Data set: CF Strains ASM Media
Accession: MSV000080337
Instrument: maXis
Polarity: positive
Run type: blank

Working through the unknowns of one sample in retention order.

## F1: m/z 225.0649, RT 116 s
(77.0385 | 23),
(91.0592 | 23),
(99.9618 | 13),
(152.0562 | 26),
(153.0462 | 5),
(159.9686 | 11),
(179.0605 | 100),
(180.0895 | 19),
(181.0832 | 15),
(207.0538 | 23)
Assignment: [M+H]+ of C13H8N2O2; best candidate, uncertain: phenazine-1-carboxylic acid, O=C(O)c1cccc2nc3ccccc3nc12.
Peaks:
- 77.0385 C6H5+ loss of C7H4N2O2
- 179.0605 C12H7N2+ loss of CH2O2
- 207.0538 C13H7N2O+ loss of H2O
Structure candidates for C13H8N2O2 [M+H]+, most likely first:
- phenazine-1-carboxylic acid, O=C(O)c1cccc2nc3ccccc3nc12 (64%)
- phenazine-2-carboxylic acid, O=C(O)c1ccc2nc3ccccc3nc2c1 (4%)
- not listed (32%)

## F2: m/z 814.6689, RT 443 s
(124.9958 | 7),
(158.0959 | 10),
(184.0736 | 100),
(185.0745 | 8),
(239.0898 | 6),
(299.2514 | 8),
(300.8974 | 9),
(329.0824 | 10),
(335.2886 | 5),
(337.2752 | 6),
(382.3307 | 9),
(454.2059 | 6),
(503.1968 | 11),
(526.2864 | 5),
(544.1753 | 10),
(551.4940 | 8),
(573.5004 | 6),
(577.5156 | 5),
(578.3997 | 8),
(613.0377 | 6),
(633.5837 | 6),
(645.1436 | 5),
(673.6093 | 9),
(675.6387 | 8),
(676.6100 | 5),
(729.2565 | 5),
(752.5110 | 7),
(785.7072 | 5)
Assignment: Tentative composition C47H93NO7P+. Class: Glycerophospholipids.
Peaks:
- 158.0959 C11H12N+
- 337.2752 C21H37O3+
- 382.3307 C23H44NO3+
- 573.5004 C34H70O4P+
- 633.5837 C41H77O4+ loss of C6H16NO3P
- 675.6387 C41H88O4P+ loss of C6H5NO3

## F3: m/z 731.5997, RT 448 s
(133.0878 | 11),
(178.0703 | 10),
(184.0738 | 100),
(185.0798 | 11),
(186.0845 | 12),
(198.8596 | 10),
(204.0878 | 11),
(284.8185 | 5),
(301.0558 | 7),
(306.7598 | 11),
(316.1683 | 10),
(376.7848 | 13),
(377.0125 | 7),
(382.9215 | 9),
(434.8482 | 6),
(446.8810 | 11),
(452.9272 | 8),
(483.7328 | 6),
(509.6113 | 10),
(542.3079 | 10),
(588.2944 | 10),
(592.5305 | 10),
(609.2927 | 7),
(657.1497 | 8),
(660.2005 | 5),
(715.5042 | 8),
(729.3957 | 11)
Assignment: Tentative composition C41H84N2O6P+. A better scan would help confirm this.

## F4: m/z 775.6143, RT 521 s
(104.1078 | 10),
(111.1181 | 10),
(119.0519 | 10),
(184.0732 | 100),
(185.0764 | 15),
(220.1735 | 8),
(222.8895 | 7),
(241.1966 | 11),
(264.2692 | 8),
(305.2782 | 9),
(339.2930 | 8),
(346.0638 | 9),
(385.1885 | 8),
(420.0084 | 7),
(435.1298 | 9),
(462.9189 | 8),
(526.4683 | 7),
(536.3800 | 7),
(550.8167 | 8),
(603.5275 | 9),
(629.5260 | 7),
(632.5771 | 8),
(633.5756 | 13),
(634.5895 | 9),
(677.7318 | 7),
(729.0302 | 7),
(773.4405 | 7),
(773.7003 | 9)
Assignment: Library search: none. Formula: undetermined. Low-mass fragments fit 111.1181 C8H15+, 104.1078 C5H14NO+.

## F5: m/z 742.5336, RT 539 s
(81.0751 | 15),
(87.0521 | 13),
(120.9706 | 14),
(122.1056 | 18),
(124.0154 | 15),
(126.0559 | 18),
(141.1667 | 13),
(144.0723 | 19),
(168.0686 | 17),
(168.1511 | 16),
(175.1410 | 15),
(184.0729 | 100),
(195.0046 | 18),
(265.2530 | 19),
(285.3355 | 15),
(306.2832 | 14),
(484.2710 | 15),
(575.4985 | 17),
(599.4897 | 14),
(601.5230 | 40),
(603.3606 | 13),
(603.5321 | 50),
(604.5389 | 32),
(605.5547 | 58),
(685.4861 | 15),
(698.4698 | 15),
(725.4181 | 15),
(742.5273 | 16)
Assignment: Tentative composition C41H77NO8P+. A better scan would help confirm this.
Peaks:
- 124.0154 C2H7NO3P+
- 126.0559 C6H8NO2+
- 195.0046 C5H8O6P+
- 265.2530 C18H33O+
- 601.5230 C39H69O4+ loss of C2H8NO4P
- 603.5321 C39H71O4+ loss of C2H6NO4P
- 605.5547 C39H73O4+ loss of C2H4NO4P
- 685.4861 C38H70O8P+ loss of C3H7N
- 698.4698 C38H69NO8P+ loss of C3H8

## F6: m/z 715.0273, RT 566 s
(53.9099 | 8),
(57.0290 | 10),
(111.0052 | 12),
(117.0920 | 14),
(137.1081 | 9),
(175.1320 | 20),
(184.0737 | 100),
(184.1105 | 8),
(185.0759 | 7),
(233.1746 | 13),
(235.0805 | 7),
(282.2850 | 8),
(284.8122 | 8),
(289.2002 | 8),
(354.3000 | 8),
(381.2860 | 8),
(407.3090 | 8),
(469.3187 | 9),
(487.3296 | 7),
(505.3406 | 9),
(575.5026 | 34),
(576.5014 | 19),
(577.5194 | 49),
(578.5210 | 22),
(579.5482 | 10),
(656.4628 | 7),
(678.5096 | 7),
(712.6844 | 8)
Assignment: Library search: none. Formula: undetermined. Low-mass fragments fit 137.1081 C8H13N2+, 117.0920 C6H13O2+.

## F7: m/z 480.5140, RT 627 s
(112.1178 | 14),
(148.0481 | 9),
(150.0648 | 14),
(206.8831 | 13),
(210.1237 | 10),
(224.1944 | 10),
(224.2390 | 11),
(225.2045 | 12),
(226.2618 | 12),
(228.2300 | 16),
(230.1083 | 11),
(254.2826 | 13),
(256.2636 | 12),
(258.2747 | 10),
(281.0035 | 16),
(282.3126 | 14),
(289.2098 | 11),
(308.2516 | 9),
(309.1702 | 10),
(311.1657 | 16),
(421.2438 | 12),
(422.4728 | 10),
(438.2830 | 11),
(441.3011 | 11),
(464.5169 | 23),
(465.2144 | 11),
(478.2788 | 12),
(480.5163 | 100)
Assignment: Tentative composition C32H66NO+.

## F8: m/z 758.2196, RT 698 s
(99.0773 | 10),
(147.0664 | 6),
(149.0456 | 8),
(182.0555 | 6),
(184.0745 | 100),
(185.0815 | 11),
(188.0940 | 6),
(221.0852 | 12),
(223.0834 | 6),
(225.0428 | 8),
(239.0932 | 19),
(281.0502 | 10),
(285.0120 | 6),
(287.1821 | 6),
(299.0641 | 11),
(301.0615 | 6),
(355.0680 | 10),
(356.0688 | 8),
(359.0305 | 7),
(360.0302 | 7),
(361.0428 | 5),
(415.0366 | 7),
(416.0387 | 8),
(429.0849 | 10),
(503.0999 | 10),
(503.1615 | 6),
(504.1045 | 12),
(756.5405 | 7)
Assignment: Likely siloxane background ion. A better scan would help confirm this.

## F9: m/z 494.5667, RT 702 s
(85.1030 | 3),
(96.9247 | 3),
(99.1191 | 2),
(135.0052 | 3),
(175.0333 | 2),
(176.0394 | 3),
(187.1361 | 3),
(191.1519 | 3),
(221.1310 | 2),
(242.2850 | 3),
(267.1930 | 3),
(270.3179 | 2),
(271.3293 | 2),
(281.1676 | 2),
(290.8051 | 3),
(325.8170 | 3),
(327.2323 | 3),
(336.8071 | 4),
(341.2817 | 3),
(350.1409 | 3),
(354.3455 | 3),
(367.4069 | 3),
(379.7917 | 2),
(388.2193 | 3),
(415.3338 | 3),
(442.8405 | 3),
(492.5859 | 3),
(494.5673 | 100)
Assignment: Tentative composition C34H72N+.
